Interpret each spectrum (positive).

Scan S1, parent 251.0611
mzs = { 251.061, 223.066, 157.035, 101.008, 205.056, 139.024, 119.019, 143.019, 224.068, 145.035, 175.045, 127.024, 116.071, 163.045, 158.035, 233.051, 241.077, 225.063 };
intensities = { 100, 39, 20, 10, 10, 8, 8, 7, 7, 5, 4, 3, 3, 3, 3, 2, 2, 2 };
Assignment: Neutral losses: CO to 223.066, CH2O2 to 205.056, C5H8O4 to 119.019. Observed at 18 s.

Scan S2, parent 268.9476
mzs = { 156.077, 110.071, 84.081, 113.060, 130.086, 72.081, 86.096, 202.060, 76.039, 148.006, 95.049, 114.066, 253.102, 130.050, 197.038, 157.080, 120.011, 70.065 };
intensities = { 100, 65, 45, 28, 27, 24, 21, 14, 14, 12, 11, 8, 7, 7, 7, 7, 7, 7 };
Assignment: Unknown. Observed at 15 s.

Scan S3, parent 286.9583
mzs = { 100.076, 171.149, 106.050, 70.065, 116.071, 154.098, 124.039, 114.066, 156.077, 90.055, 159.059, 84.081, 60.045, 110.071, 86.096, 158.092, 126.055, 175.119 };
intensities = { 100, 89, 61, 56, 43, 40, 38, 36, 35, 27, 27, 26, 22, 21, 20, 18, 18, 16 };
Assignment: Small ions: 86.096 C5H12N+, 84.081 C5H10N+, 70.065 C4H8N+, 60.045 C2H6NO+. Commonly read as 86.096 (leucine or isoleucine immonium), 84.081 (lysine or pipecolate immonium), 70.065 (proline immonium), though other structures fit. Observed at 15 s.

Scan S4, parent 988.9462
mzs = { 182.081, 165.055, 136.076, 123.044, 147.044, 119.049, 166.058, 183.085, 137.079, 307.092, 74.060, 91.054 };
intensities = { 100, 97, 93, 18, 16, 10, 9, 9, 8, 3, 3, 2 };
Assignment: Small ions: 136.076 C8H10NO+, 123.044 C7H7O2+. Commonly read as 136.076 (tyrosine immonium), though other structures fit. Observed at 22 s.

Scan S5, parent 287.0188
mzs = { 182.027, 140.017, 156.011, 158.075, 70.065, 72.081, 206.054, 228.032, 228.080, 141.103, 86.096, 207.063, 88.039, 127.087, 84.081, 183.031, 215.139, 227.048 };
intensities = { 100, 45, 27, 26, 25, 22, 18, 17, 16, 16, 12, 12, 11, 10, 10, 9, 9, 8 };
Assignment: Neutral losses: SO3 to 207.063. Small ions: 88.039 C3H6NO2+, 86.096 C5H12N+, 84.081 C5H10N+, 72.081 C4H10N+, 70.065 C4H8N+. Commonly read as 70.065 (proline immonium), though other structures fit. Observed at 31 s.

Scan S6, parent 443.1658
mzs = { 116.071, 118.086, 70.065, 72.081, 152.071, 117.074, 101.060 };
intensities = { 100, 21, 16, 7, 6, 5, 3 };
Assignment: Formula candidates: C19H27N2O10+ (score 0.87, explains 89%). The first would be C19H26N2O10 as [M+H]+. Under C19H27N2O10+: peaks explained: 152.071 C8H10NO2+, 118.086 C5H12NO2+, 116.071 C5H10NO2+, 72.081 C4H10N+, 70.065 C4H8N+. Observed at 29 s.

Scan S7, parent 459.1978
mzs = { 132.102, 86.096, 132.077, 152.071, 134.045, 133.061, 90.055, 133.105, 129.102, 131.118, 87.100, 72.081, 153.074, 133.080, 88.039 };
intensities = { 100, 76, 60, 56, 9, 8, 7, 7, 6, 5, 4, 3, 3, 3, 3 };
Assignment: Formula candidates: C21H27N6O6+ (score 0.73, explains 86%). The first would be C21H26N6O6 as [M+H]+. Under C21H27N6O6+: fragment formulas: 152.071 C8H10NO2+, 134.045 C4H8NO4+, 133.061 C4H9N2O3+, 132.102 C6H14NO2+, 132.077 C4H10N3O2+, 131.118 C6H15N2O+, 129.102 C6H13N2O+, 90.055 C3H8NO2+, 86.096 C5H12N+. Observed at 29 s.

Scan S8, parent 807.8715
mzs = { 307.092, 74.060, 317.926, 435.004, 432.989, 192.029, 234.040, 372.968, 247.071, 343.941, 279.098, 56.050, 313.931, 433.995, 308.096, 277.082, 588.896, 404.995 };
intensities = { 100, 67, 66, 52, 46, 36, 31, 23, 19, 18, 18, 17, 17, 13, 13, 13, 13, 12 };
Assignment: Small ions: 74.060 C3H8NO+, 56.050 C3H6N+. Observed at 23 s.

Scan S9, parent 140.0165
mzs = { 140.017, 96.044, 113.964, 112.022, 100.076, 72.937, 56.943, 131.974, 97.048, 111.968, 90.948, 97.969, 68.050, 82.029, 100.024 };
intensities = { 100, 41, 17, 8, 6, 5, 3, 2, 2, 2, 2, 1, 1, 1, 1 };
label = ["precursor", "C5H6NO+ (loss of CS)", "", "C5H6NS+ (loss of CO)", "", "", "", "", "", "", "", "", "", "", ""]
Assignment: Likely formula C6H5NOS ([M+H]+, ion C6H6NOS+). Observed at 33 s.

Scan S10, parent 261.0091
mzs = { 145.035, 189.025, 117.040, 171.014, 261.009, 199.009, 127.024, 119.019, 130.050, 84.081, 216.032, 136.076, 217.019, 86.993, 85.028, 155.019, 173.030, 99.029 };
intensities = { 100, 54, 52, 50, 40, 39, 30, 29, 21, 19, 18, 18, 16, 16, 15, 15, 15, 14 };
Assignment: Neutral losses: CO2 to 217.019. Observed at 17 s.

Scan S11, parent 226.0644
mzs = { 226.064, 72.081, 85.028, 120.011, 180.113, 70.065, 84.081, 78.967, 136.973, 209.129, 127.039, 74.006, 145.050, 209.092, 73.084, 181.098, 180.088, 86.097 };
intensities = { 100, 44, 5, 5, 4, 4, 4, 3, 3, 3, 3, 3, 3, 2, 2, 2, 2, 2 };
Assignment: Ion formula probably C9H12N3O2S+. Observed at 25 s.

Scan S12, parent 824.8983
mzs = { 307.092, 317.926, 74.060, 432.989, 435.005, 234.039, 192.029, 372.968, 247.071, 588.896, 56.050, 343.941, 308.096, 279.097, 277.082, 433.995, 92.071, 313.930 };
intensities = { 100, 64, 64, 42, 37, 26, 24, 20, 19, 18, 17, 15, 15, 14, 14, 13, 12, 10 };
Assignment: Small ions: 92.071 C3H10NO2+, 74.060 C3H8NO+, 56.050 C3H6N+. Observed at 23 s.

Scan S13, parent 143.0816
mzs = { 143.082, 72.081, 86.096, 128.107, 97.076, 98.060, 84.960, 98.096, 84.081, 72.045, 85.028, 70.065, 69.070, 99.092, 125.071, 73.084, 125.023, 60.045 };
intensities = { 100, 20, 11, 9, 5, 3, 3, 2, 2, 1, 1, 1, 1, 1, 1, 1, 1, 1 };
label = ["precursor", "C4H10N+ (loss of C2HNO2)", "", "", "C5H9N2+ (loss of CH2O2)", "C5H8NO+ (loss of CH3NO)", "", "", "C5H10N+ (loss of CHNO2)", "C3H6NO+ (loss of C3H5NO)", "C4H5O2+ (loss of C2H6N2)", "C4H8N+ (loss of C2H3NO2)", "C5H9+ (loss of CH2N2O2)", "C5H11N2+ (loss of CO2)", "", "", "", ""]
Assignment: Likely formula C6H10N2O2 ([M+H]+, ion C6H11N2O2+). Observed at 23 s.

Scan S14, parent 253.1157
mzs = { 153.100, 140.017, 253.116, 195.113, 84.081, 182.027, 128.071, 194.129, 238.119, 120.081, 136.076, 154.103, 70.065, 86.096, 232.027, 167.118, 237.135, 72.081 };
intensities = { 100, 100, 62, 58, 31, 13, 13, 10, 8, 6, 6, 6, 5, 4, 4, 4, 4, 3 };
label = ["C6H14N2NaO+", "", "precursor", "C10H15N2O2+ (loss of H3NaO2)", "C5H10N+", "", "C6H10NO2+", "", "", "C8H10N+", "C8H10NO+", "", "C4H8N+", "C5H12N+", "", "C9H15N2O+ (loss of CH3NaO3)", "", ""]
Assignment: Ion formula probably C10H18N2NaO4+. Observed at 34 s.

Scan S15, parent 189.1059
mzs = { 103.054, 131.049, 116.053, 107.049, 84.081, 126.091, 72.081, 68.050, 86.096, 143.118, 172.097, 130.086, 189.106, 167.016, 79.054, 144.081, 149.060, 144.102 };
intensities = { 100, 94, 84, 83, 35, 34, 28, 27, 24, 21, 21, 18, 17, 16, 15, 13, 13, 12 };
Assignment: Small ions: 143.118 C7H15N2O+, 126.091 C7H12NO+, 86.096 C5H12N+, 84.081 C5H10N+, 72.081 C4H10N+, 68.050 C4H6N+. Commonly read as 86.096 (leucine or isoleucine immonium), 84.081 (lysine or pipecolate immonium), though other structures fit. Observed at 31 s.

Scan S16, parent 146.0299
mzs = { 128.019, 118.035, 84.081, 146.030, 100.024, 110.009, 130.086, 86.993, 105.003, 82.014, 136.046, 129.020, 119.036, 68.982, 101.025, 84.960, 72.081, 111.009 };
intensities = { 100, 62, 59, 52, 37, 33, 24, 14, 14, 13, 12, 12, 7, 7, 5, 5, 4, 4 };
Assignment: Likely magnesium adduct ion: MgC3H8NO4+. Observed at 12 s.

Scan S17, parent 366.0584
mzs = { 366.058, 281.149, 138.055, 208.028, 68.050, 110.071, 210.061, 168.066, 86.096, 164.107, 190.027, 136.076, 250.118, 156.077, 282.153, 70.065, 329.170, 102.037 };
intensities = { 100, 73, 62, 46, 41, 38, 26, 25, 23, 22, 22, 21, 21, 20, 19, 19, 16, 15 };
label = ["precursor", "", "C7H8NO2+", "C12H9KO+•", "C4H6N+", "", "C6H12NO7+", "C8H10NO3+", "C5H12N+", "C10H14NO+", "C8H9KNO2+", "C8H10NO+", "", "", "", "C4H8N+", "", ""]
Assignment: Ion formula probably C14H17KNO8+. This ion alone may not settle the call. Observed at 29 s.

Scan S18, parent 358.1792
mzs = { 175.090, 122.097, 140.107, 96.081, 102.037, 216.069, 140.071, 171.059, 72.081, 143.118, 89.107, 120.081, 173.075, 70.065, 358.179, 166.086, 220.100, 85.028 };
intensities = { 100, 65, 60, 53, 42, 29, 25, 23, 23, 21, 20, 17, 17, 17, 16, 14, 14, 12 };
label = ["C7H15N2OS+", "C8H12N+", "C8H14NO+", "C6H10N+", "C4H8NS+", "C9H14NO3S+", "C7H10NO2+", "C7H11N2OS+", "C4H10N+", "C7H15N2O+", "C4H13N2+", "C8H10N+", "C7H13N2OS+", "C4H8N+", "precursor", "C9H12NO2+", "C9H18NO3S+", "C4H5O2+"]
Assignment: Likely formula C16H27N3O4S ([M+H]+, ion C16H28N3O4S+). Observed at 30 s.
Structure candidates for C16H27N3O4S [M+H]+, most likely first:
- CC(O)CC1N=C(C(=O)O)C(SC2CNC(C(=O)N(C)C)C2)C1C (in silico), p=0.18
- other, p=0.82

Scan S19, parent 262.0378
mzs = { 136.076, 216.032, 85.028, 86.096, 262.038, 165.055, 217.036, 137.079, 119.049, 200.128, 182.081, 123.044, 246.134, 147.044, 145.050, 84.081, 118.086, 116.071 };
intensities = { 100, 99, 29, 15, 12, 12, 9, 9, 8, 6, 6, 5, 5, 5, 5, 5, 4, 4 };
label = ["C8H10NO+ tyrosine immonium", "C8H10NO4S+ (loss of CH2O2)", "C4H5O2+", "", "precursor", "C9H9O3+ (loss of H3NO3S)", "", "", "C8H7O+", "", "C9H12NO3+ from *Oc1ccc(CC(N)C(=O)O)cc1", "C7H7O2+", "", "", "C6H9O4+", "C5H10N+", "", "C5H10NO2+"]
Assignment: [M+H]+ of C9H11NO6S, probably tyrosine O-sulfate, NC(Cc1ccc(OS(=O)(=O)O)cc1)C(=O)O. Observed at 23 s.
Structure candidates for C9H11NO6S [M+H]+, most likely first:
- tyrosine O-sulfate, NC(Cc1ccc(OS(=O)(=O)O)cc1)C(=O)O, p=0.73
- N-sulfotyrosine, O=C(O)C(Cc1ccc(O)cc1)NS(=O)(=O)O, p=0.05
- other, p=0.22

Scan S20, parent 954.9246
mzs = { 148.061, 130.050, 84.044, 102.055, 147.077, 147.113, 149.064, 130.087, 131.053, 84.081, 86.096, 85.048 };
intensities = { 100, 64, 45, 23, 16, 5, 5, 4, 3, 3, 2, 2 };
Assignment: Small ions: 148.061 C5H10NO4+, 147.113 C6H15N2O2+, 147.077 C5H11N2O3+, 130.050 C5H8NO3+, 102.055 C4H8NO2+, 84.044 C4H6NO+. Commonly read as 84.044 (glutamate or glutamine fragment), though other structures fit. Observed at 25 s.

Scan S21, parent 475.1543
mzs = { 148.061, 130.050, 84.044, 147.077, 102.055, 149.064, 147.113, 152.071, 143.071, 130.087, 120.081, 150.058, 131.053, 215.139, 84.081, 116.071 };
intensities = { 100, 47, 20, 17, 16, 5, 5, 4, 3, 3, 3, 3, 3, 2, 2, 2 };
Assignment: Small ions: 148.061 C5H10NO4+, 147.077 C5H11N2O3+, 130.050 C5H8NO3+, 102.055 C4H8NO2+, 84.044 C4H6NO+. Commonly read as 84.044 (glutamate or glutamine fragment), though other structures fit. Formula candidates: C19H27N2O12+ (score 0.11, explains 89%). Observed at 30 s.

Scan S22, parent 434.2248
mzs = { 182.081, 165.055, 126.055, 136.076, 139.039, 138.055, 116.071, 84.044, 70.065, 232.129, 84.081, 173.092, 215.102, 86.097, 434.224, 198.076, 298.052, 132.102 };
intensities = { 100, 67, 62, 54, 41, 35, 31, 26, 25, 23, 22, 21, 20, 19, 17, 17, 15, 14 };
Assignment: Small ions: 173.092 C7H13N2O3+, 139.039 C7H7O3+, 138.055 C7H8NO2+, 136.076 C8H10NO+, 132.102 C6H14NO2+, 126.055 C6H8NO2+, 116.071 C5H10NO2+, 86.097 C5H12N+, 84.081 C5H10N+, 84.044 C4H6NO+, 70.065 C4H8N+. Commonly read as 136.076 (tyrosine immonium), 86.097 (leucine or isoleucine immonium), 84.081 (lysine or pipecolate immonium), though other structures fit. Observed at 20 s.

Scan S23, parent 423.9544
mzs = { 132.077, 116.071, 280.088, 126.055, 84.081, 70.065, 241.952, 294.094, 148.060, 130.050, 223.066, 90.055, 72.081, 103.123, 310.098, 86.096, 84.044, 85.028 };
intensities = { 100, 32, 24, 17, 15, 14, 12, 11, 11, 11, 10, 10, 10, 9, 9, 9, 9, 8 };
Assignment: Small ions: 148.060 C5H10NO4+, 130.050 C5H8NO3+, 126.055 C6H8NO2+, 116.071 C5H10NO2+, 103.123 C5H15N2+, 90.055 C3H8NO2+, 86.096 C5H12N+, 85.028 C4H5O2+, 84.081 C5H10N+, 84.044 C4H6NO+, 72.081 C4H10N+, 70.065 C4H8N+. Observed at 15 s.

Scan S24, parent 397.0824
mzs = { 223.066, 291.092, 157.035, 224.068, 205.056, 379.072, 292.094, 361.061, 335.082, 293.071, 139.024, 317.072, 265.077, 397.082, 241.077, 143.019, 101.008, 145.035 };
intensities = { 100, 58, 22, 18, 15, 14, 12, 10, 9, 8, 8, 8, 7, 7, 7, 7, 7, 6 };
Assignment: Neutral losses: H2O to 379.072. Formula candidates: C18H16F3N2O3S+ (score 0.48, explains 90%). Observed at 17 s.

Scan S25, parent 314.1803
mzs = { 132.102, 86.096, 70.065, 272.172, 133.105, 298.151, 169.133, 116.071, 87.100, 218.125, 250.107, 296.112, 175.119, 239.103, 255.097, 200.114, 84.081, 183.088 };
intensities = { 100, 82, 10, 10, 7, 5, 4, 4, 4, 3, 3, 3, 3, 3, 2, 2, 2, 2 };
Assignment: Ion formula probably C12H28NO8+. A better scan would help confirm this. Observed at 22 s.

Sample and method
Source: Homo sapiens
Acquired on: Q Exactive
Preparation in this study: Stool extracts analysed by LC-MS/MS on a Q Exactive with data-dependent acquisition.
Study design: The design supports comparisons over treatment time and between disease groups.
Material: feces
Time: week 0
Clinical group: Crohn's disease
Data set: Untargeted Metabolomics Samples UCSD
